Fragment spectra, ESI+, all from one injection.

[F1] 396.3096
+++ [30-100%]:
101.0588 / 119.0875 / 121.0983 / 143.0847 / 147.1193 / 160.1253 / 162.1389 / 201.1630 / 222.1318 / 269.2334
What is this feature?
Tentative composition C23H42NO4+. Much of the strong signal is not assigned to this ion. Retention 485 s.

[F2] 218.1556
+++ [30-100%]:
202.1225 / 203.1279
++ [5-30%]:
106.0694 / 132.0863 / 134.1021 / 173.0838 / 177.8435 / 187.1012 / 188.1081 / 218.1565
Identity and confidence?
No annotation. Retention 432 s.

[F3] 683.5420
+++ [30-100%]:
353.2688 [C21H37O4+]
++ [5-30%]:
93.0760 / 133.0637 / 188.9713 / 350.2578 / 351.2422 / 364.1998 / 370.1954 / 537.4074 / 569.4468
What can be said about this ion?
Tentative composition C38H76NaO8+. This scan alone may not settle the call. Retention 511 s.

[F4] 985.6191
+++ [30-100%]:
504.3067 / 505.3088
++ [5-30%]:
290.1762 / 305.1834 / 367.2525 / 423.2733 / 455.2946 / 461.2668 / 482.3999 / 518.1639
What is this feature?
Tentative composition C46H96N2NaO14P2+. This scan alone may not settle the call. Retention 447 s.

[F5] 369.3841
+++ [30-100%]:
324.3275 [C21H42NO+ loss of C2H7N] / 325.3276
++ [5-30%]:
119.0859 [C9H11+] / 134.1047 / 136.1133 / 164.9204 / 240.8285 / 266.2843 [C18H36N+ loss of C5H13NO] / 324.4031 / 369.3845 [C23H49N2O+ precursor]
What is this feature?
C23H49N2O+; most likely C23H48N2O as [M+H]+. No structure assigned. Retention 481 s.
Possible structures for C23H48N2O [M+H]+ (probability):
  Stearamidopropyl dimethylamine, CCCCCCCCCCCCCCCCCC(=O)NCCCN(C)C (47%)
  N-[3-(dimethylamino)propyl]-16-methylheptadecanamide, CC(C)CCCCCCCCCCCCCCC(=O)NCCCN(C)C (7%)
  not listed (46%)

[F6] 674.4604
+++ [30-100%]:
267.1230 [C14H19O5+] / 323.1846 [C18H27O5+] / 415.1753 / 433.1847 [C23H29O8+]
++ [5-30%]:
268.1286 / 324.1874 / 471.2359 / 489.2483 [C27H37O8+ loss of C12H27N] / 527.2972 / 528.3010
What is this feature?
[M+NH4]+ of C39H60O8, probably CC(C)(C)c1cc(CCC(=O)OCC(CO)(CO)COC(=O)CCc2cc(C(C)(C)C)c(O)c(C(C)(C)C)c2)cc(C(C)(C)C)c1O. Retention 516 s.
Possible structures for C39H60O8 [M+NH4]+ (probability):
  CC(C)(C)c1cc(CCC(=O)OCC(CO)(CO)COC(=O)CCc2cc(C(C)(C)C)c(O)c(C(C)(C)C)c2)cc(C(C)(C)C)c1O (74%)
  not listed (26%)

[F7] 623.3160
+++ [30-100%]:
265.0081 [C6H11NaO8P+] / 283.0185 [C6H13NaO9P+] / 341.3081 / 443.2521 [C21H41NaO6P+ loss of C6H12O6] / 623.3141 [C27H53NaO12P+ precursor]
++ [5-30%]:
89.0623 / 131.0785 / 184.0719 [C9H12O4+•] / 342.3090 / 444.2581
Best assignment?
Probably LPI 18:0, C27H53O12P, as [M+Na]+. Retention 438 s.

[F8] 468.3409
+++ [30-100%]:
294.3163 [C20H40N+ loss of C3H11O6P] / 312.3249 [C20H42NO+ loss of C3H9O5P]
++ [5-30%]:
98.9882 / 266.0548 / 295.3192 / 313.3303 / 325.2304 / 364.1961 / 448.3145 / 466.3407
Annotation?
Tentative composition C23H51NO6P+. This scan alone may not settle the call. Retention 456 s.

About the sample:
Organism or sample type: Mus musculus
Mass spectrometer: maXis
Study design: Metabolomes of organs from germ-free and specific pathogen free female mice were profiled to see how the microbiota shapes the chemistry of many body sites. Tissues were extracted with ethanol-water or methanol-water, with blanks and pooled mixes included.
This injection: method: extraction methanol-water (1:1); C18 positive ESI; extract: methanol-water (1:1); genotype: germ free; health: healthy; sex: female
Title: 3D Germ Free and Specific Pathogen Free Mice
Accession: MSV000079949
